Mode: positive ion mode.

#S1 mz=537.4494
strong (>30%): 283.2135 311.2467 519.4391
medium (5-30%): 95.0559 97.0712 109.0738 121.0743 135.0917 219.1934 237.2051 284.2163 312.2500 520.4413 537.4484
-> Precursor loses H2O to 519.4391. By mass alone: 135.0917 C8H11N2+. No confident formula. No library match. Retention time: 381 s.

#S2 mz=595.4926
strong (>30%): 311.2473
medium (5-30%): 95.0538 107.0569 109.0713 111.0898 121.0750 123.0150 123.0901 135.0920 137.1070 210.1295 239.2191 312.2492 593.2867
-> By mass alone: 137.1070 C8H13N2+, 135.0920 C8H11N2+. No confident formula. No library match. Retention time: 406 s.

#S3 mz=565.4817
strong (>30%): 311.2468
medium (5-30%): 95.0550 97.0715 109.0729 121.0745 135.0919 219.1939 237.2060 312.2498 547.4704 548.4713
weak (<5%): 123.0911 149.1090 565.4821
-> Precursor loses H2O to 547.4704. By mass alone: 135.0919 C8H11N2+. No confident formula. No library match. Retention time: 408 s.

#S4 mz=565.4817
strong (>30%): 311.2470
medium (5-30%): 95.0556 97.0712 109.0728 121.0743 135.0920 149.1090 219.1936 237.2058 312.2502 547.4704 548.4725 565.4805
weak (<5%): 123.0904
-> Precursor loses H2O to 547.4704. By mass alone: 135.0920 C8H11N2+. No confident formula. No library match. Retention time: 409 s.

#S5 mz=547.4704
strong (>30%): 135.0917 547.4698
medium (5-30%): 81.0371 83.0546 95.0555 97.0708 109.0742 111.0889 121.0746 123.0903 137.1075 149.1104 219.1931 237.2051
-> By mass alone: 137.1075 C8H13N2+, 135.0917 C8H11N2+. No confident formula. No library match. Retention time: 410 s.

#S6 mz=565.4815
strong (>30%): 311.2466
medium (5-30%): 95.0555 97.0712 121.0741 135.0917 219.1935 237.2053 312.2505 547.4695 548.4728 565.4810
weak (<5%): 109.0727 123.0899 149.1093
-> Precursor loses H2O to 547.4695. By mass alone: 135.0917 C8H11N2+. No confident formula. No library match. Retention time: 412 s.

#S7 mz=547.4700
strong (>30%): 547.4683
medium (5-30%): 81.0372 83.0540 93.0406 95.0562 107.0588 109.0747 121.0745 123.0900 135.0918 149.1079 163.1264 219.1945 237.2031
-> By mass alone: 149.1079 C9H13N2+, 135.0918 C8H11N2+. No confident formula. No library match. Retention time: 413 s.

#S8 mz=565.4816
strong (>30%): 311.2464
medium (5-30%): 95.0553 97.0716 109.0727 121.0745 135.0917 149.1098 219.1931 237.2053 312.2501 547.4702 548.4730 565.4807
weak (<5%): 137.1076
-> Precursor loses H2O to 547.4702. By mass alone: 135.0917 C8H11N2+. No confident formula. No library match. Retention time: 414 s.

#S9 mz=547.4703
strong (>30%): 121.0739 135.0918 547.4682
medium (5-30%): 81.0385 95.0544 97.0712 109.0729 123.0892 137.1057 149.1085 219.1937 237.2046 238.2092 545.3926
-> By mass alone: 135.0918 C8H11N2+. No confident formula. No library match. Retention time: 414 s.

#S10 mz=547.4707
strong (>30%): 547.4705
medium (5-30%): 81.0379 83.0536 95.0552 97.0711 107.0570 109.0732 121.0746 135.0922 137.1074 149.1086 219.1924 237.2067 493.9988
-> By mass alone: 137.1074 C8H13N2+, 135.0922 C8H11N2+. No confident formula. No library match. Retention time: 415 s.

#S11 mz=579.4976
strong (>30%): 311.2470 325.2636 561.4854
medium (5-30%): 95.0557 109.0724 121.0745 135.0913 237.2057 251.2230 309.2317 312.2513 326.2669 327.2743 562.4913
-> Precursor loses H2O to 561.4854. By mass alone: 135.0913 C8H11N2+. No confident formula. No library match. Retention time: 427 s.

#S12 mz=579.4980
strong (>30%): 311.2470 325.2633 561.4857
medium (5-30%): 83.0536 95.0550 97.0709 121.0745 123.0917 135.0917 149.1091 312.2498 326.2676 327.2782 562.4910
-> Precursor loses H2O to 561.4857. By mass alone: 135.0917 C8H11N2+, 123.0917 C7H11N2+. No confident formula. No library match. Retention time: 432 s.

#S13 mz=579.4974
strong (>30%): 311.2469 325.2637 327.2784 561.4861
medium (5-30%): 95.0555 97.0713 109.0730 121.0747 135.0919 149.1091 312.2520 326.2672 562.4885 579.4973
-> Precursor loses H2O to 561.4861. By mass alone: 135.0919 C8H11N2+. No confident formula. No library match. Retention time: 433 s.

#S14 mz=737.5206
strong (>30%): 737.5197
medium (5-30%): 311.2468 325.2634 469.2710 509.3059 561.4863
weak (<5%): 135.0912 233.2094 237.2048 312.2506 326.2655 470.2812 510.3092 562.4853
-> Precursor loses C6H8O6 to 561.4863. By mass alone: 135.0912 C8H11N2+. No confident formula. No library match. Retention time: 433 s.

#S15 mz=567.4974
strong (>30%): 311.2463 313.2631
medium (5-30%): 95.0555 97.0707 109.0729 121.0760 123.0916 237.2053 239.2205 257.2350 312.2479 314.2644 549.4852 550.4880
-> Precursor loses H2O to 549.4852. By mass alone: 123.0916 C7H11N2+, 121.0760 C7H9N2+. No confident formula. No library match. Retention time: 442 s.

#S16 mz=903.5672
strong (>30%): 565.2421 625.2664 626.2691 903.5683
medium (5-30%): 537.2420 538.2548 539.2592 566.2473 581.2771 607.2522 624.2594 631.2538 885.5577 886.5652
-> Tentative composition C55H75N4O7+. This spectrum alone may not be enough to confirm it. Retention time: 455 s.

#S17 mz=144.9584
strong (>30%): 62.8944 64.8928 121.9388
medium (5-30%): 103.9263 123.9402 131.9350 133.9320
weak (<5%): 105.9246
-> Likely inorganic or metal-containing ion. Confidence 0.80. Retention time: 471 s.

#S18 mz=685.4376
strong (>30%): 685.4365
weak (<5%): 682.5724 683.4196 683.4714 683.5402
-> The ion is C42H63NaO4P+. Another ion of the same compound would help confirm this. Retention time: 473 s.

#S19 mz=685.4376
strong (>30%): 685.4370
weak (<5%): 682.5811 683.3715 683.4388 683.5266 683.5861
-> The ion is C42H63NaO4P+. Another ion of the same compound would help confirm this. Retention time: 476 s.

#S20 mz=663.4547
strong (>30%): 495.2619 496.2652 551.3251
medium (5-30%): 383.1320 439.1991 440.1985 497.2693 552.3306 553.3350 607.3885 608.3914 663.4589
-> The ion is C42H64O4P+. A better scan would help confirm this. Retention time: 480 s.

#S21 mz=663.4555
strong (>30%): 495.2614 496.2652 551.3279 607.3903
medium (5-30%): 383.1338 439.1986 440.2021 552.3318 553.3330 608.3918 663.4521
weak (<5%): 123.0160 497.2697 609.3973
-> The ion is C42H64O4P+. A better scan would help confirm this. Retention time: 481 s.

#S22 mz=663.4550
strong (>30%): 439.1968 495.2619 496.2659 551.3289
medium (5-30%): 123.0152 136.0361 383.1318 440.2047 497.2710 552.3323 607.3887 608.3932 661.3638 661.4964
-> The ion is C42H64O4P+. A better scan would help confirm this. Retention time: 484 s.

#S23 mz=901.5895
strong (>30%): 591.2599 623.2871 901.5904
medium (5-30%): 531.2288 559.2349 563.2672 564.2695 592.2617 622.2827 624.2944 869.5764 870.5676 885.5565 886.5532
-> C56H77N4O6+; most likely C56H76N4O6 as [M+H]+. No structure assigned. Class: Tetrapyrroles and derivatives. A better scan would help confirm this. Confidence 0.72. Retention time: 503 s.
Peak assignments: m/z 901.5904 precursor; m/z 624.2944 C36H40N4O6+•; m/z 623.2871 C36H39N4O6+; m/z 591.2599 C35H35N4O5+; m/z 559.2349 C34H31N4O4+; m/z 531.2288 C34H31N2O4+

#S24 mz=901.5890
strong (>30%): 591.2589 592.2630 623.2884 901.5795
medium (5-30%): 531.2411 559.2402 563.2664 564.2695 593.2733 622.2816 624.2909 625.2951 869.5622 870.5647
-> C56H77N4O6+; most likely C56H76N4O6 as [M+H]+. No structure assigned. Class: Tetrapyrroles and derivatives. A better scan would help confirm this. Confidence 0.71. Retention time: 507 s.
Peak assignments: m/z 901.5795 precursor; m/z 623.2884 C36H39N4O6+; m/z 591.2589 C35H35N4O5+; m/z 563.2664 C34H35N4O4+

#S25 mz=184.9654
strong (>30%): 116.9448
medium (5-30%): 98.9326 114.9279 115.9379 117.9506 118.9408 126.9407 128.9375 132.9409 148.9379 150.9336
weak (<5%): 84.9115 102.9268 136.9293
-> Likely inorganic or metal-containing ion. Confidence 0.80. Retention time: 579 s.

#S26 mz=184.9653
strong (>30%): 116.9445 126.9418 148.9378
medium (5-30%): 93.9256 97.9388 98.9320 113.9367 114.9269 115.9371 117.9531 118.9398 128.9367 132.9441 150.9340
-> Likely inorganic or metal-containing ion. Confidence 0.80. Retention time: 581 s.

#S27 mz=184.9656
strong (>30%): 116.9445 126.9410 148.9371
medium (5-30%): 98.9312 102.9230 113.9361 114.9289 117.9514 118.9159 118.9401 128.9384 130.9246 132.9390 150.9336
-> Likely inorganic or metal-containing ion. Confidence 0.80. Retention time: 583 s.

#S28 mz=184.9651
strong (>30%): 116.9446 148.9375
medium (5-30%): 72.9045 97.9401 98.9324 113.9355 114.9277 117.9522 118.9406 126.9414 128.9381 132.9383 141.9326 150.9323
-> Likely inorganic or metal-containing ion. Confidence 0.80. Retention time: 584 s.

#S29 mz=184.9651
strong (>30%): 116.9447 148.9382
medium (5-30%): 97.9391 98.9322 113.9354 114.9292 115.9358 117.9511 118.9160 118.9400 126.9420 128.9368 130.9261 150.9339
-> Likely inorganic or metal-containing ion. Confidence 0.80. Retention time: 587 s.

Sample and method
Species: Lyngbya sp.
Acquired on: impact HD
Setting: Panama
Material: cyanobacterial biomass
Extract: dichloromethane-methanol (2:1)
Data set: Moorena bouillonii extracts
